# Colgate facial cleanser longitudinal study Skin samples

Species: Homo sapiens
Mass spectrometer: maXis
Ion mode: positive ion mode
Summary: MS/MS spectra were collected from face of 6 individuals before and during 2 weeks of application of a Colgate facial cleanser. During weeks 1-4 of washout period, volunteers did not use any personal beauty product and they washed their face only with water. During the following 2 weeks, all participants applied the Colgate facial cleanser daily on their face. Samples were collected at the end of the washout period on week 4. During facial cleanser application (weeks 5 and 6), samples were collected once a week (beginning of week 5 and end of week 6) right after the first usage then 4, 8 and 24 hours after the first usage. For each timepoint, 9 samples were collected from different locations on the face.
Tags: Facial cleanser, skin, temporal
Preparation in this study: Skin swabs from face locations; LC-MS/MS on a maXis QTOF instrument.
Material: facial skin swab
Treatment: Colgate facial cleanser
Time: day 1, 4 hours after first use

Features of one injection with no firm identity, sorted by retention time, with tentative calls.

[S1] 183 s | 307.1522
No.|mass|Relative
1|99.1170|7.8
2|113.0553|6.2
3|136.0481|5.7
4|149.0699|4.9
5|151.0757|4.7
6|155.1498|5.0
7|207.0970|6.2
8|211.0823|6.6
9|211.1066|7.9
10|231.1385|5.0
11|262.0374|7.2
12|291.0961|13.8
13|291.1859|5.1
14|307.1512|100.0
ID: Ion formula probably C17H23O5+. This scan alone may not settle the call.

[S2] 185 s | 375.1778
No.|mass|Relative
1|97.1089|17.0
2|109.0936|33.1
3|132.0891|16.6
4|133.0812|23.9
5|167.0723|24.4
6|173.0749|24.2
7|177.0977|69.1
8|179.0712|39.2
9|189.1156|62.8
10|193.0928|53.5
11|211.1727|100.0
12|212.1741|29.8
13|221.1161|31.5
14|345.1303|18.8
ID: Ion formula probably C21H27O6+. This scan alone may not settle the call. Some main peaks are unassigned, so the spectrum may be mixed.

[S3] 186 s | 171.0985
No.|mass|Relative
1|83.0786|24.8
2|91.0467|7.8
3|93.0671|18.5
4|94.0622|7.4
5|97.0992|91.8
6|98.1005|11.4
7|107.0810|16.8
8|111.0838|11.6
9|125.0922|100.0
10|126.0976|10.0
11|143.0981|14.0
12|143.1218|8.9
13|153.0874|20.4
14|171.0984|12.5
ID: Losses from the precursor: H2O to 153.0874, CH2O2 to 125.0922, C2H2O3 to 97.0992. No confident formula. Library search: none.

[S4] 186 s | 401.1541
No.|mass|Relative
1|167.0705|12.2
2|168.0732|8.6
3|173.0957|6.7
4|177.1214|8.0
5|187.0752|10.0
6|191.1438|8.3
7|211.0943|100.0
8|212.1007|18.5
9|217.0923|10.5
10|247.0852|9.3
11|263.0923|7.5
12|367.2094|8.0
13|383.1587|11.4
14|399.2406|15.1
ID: No confident formula. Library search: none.

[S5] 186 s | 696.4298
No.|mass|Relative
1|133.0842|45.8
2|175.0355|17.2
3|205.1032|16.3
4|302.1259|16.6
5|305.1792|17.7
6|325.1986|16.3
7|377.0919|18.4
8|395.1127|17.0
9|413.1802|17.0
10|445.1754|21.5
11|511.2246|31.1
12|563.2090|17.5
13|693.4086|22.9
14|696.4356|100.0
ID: Ion formula probably C30H66NO16+. This scan alone may not settle the call.

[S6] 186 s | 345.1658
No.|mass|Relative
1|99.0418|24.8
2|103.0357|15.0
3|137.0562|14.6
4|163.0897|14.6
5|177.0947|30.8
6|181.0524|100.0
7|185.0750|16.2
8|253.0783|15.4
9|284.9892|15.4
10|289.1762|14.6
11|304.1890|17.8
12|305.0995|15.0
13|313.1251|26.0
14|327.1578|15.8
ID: Ion formula probably C20H25O5+. This scan alone may not settle the call. Some main peaks are unassigned, so the spectrum may be mixed.

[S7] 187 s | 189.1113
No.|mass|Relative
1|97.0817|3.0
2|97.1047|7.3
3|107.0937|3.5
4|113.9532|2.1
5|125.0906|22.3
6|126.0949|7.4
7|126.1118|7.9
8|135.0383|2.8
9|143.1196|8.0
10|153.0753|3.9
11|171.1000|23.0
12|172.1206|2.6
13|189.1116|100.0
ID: Ion C9H17O4+, likely [M+H]+ of C9H16O4; structure open.

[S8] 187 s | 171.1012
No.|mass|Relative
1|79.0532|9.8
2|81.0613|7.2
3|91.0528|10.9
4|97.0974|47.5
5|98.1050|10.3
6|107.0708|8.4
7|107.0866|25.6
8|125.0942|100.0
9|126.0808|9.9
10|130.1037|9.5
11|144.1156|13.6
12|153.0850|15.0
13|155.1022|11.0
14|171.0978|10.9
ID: Composition C9H15O3+; not identified further. This scan alone may not settle the call.

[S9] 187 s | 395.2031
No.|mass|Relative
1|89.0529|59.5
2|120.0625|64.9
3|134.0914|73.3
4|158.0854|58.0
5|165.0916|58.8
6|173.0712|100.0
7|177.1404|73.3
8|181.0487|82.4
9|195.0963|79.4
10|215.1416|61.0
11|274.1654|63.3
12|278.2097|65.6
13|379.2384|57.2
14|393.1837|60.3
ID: Composition C19H32NaO7+; not identified further. This ion alone may not settle the call.

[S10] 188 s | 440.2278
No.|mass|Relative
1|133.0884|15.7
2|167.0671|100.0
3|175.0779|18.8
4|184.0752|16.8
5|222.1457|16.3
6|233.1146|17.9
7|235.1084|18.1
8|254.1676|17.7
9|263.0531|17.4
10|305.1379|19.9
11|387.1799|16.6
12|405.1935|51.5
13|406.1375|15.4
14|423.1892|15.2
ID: Ion C22H34NO8+, likely [M+NH4]+ of C22H30O8; structure open.

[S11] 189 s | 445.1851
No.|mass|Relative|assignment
1|131.0461|18.8|C7H8NaO+
2|159.1003|14.7|C8H15O3+
3|163.0369|19.7|C7H8NaO3+
4|175.1454|13.7|
5|197.0191|13.7|C10H6NaO3+
6|201.1359|15.6|
7|221.1519|17.1|
8|236.0873|15.8|
9|237.0696|15.2|
10|258.1315|17.9|
11|261.1473|18.4|
12|292.1558|14.7|
13|443.1474|14.5|
14|445.1791|100.0|C22H30NaO8+ (precursor)
ID: Ion formula probably C22H30NaO8+. This scan alone may not settle the call. Confidence 0.75.

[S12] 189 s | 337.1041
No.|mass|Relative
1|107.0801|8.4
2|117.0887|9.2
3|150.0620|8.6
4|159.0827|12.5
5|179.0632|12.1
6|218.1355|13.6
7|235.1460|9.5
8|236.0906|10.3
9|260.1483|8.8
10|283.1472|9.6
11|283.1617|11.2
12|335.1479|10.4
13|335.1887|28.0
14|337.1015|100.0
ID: Ion formula probably C18H18NaO5+. This ion alone may not settle the call.

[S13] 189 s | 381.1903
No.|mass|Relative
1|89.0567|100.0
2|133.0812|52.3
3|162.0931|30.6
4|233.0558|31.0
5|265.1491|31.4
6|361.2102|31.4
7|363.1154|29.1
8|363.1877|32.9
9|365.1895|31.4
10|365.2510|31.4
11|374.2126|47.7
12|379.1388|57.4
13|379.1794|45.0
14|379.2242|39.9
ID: No confident formula. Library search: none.

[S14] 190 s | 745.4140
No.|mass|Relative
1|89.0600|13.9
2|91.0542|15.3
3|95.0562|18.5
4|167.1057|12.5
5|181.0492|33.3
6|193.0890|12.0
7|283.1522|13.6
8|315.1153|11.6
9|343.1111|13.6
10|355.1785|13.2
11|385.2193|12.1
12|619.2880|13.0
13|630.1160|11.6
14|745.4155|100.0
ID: Ion formula probably C32H66NaO17+. This ion alone may not settle the call.

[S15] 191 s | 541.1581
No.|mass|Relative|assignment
1|84.0407|9.5|
2|137.0578|16.6|
3|167.0665|15.0|
4|181.0483|100.0|C9H9O4+
5|199.0553|10.9|
6|225.0203|12.3|
7|332.1390|10.3|
8|337.1086|11.1|
9|343.0987|33.5|C22H15O4+
10|359.1508|9.6|C20H23O6+
11|538.2584|9.8|
12|539.2291|15.6|
13|539.2700|9.8|
14|539.3123|15.7|
ID: Ion C24H29O14+, likely [M+H]+ of C24H28O14; structure open. This scan alone may not settle the call. Confidence 0.74.
Candidates for C24H28O14 [M+H]+, with the chance of each: COc1cc(C(=O)OCC2OC(OC(=O)c3cc(OC)c(O)c(OC)c3)C(O)C(O)C2O)cc(OC)c1O 0.27 | COc1cc(C(=O)OCC2OC(Oc3c(OC)cc(C(=O)O)cc3OC)C(O)C(O)C2O)cc(OC)c1O 0.23 | other 0.50
